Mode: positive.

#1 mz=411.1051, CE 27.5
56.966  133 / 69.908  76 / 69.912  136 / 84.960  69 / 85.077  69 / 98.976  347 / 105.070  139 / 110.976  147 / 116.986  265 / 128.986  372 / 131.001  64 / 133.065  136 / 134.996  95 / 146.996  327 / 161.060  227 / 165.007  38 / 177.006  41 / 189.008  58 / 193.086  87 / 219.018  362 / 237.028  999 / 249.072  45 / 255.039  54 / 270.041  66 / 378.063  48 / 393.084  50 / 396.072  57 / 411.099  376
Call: By mass alone: 105.070 C8H9+, 85.077 C4H9N2+.

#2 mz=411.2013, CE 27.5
69.034  289 "C4H5O+" / 81.034  393 "C5H5O+" / 81.071  450 "C6H9+" / 85.029  493 "C4H5O2+" / 87.008  250 "C3H3O3+" / 93.070  227 "C7H9+" / 95.086  180 "C7H11+" / 97.029  147 "C5H5O2+" / 105.019  139 "C3H5O4+" / 105.070  999 "C8H9+" / 107.086  265 "C8H11+" / 109.029  189 "C6H5O2+" / 119.086  230 "C9H11+" / 127.039  279 "C6H7O3+" / 131.086  156 "C10H11+" / 143.086  193 "C11H11+" / 145.101  170 "C11H13+" / 155.086  173 "C12H11+" / 159.029  142 "C6H7O5+" / 159.117  137 "C12H15+" / 161.133  582 "C12H17+" / 163.148  771 "C12H19+" / 173.133  244 "C13H17+" / 187.148  211 "C14H19+" / 199.148  226 "C15H19+" / 217.159  143 "C15H21O+" / 253.159  184 "C18H21O+" / 271.169  199 "C18H23O2+"
Call: Ion C21H31O8+, likely [M+H]+ of C21H30O8; structure open.

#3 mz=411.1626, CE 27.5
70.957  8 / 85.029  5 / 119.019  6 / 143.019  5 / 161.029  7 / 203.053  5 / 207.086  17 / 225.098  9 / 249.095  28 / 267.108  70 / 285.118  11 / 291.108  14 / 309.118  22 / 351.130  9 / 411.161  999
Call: Ranked ion formulas (unconfirmed): C18H28NaO9+ (78% of fragment height). If right, neutral C18H28O9, [M+Na]+. If C18H28NaO9+: main product ions: 309.118 C12H21O9+, 291.108 C12H19O8+, 285.118 C10H21O9+, 267.108 C10H19O8+, 249.095 C8H18NaO7+, 225.098 C8H17O7+, 207.086 C8H15O6+, 203.053 C6H12NaO6+, 143.019 C2H7O7+, 85.029 C4H5O2+.

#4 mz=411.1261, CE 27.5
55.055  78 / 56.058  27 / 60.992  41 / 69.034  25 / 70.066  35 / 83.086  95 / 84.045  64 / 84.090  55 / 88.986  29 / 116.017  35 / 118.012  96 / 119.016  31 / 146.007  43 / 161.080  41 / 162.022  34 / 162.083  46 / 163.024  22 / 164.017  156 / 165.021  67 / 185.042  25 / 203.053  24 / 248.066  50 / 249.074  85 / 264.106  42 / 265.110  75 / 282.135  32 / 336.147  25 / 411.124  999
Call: Mass differences fit C6H10O5 to 249.074. By mass alone: 84.045 C4H6NO+, 83.086 C6H11+, 69.034 C4H5O+. Often a marker: 84.045 (glutamate or glutamine fragment); isomers are possible.

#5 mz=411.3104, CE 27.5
55.055  263 "C4H7+" / 67.055  386 "C5H7+" / 69.071  239 "C5H9+" / 71.050  131 "C4H7O+" / 79.055  283 "C6H7+" / 81.071  911 "C6H9+" / 83.086  208 "C6H11+" / 85.065  75 "C5H9O+" / 91.055  430 "C7H7+" / 93.070  378 "C7H9+" / 95.086  999 "C7H11+" / 97.065  201 "C6H9O+" / 99.081  128 "C6H11O+" / 105.070  420 "C8H9+" / 107.086  226 "C8H11+" / 109.065  112 "C7H9O+" / 109.101  111 "C8H13+" / 119.086  543 "C9H11+" / 121.101  131 "C9H13+" / 123.080  117 "C8H11O+" / 131.086  90 "C10H11+" / 133.101  362 "C10H13+" / 135.117  217 "C10H15+" / 137.132  177 "C10H17+" / 145.101  77 "C11H13+" / 161.132  978 "C12H17+" / 179.143  741 "C12H19O+" / 197.153  150 "C12H21O2+"
Call: Ion C24H43O5+, likely [M+H]+ of C24H42O5; structure open.

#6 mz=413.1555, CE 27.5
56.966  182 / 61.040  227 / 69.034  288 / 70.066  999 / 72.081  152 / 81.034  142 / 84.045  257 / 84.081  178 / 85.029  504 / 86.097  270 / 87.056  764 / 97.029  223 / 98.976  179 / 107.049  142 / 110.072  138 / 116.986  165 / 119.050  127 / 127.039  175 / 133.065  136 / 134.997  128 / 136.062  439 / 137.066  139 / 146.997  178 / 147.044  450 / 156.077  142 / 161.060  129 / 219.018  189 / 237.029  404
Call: By mass alone: 156.077 C6H10N3O2+, 136.062 C5H6N5+, 133.065 C9H9O+, 127.039 C6H7O3+, 110.072 C5H8N3+, 107.049 C7H7O+, 97.029 C5H5O2+, 86.097 C5H12N+, 84.081 C5H10N+, 84.045 C4H6NO+, 81.034 C5H5O+. Often a marker: 136.062 (protonated adenine), 86.097 (leucine or isoleucine immonium), 84.081 (lysine or pipecolate immonium); isomers are possible.

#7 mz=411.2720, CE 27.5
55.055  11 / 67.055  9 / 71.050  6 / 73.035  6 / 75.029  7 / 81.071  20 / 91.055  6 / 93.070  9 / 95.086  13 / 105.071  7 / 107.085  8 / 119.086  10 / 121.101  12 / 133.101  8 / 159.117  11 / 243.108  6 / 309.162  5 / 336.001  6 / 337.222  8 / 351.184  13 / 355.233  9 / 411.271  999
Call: By mass alone: 159.117 C12H15+, 133.101 C10H13+, 121.101 C9H13+, 119.086 C9H11+, 107.085 C8H11+, 95.086 C7H11+, 93.070 C7H9+, 91.055 C7H7+, 67.055 C5H7+. Often a marker: 91.055 (benzyl or tropylium); isomers are possible.

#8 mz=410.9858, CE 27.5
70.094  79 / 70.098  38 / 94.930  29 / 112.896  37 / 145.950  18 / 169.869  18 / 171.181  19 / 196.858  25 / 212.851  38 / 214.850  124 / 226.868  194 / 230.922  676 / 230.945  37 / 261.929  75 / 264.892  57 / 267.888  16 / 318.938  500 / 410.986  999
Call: Likely inorganic or metal-containing ion.

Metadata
Organism listed for the study: Taraxacum mongolicum
Mass spectrometer: Q Exactive
Project: Reference metabolome of Taraxacum mongolicum, several tissues, redundant spectra removed
